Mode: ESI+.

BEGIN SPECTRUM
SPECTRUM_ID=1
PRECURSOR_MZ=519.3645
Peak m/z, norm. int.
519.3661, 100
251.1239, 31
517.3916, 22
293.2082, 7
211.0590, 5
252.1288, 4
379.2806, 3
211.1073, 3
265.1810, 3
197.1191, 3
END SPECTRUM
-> Tentative composition C29H52NaO6+. Retention time: 8.1 min.
Assigned peaks: 519.3661 C29H52NaO6+ (precursor) | 379.2806 C21H40NaO4+ | 293.2082 C16H30NaO3+ | 265.1810 C16H25O3+ | 251.1239 C12H20NaO4+

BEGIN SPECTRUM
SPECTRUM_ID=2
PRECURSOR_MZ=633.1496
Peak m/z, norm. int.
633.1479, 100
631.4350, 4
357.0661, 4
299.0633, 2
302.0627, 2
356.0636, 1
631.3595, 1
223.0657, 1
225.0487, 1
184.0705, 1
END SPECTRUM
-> Likely siloxane background ion. A better scan would help confirm this. Retention time: 8.1 min.

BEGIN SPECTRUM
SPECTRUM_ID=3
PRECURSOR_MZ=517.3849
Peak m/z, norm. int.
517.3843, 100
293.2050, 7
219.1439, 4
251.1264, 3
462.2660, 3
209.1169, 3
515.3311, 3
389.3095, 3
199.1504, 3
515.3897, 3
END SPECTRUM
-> Unknown. Retention time: 8.1 min.

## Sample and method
Source given for the study: animalia
Instrument: maXis
Preparation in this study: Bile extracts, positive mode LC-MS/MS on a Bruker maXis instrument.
Material: bile
Method: positive mode LC-MS/MS, maXis
Project: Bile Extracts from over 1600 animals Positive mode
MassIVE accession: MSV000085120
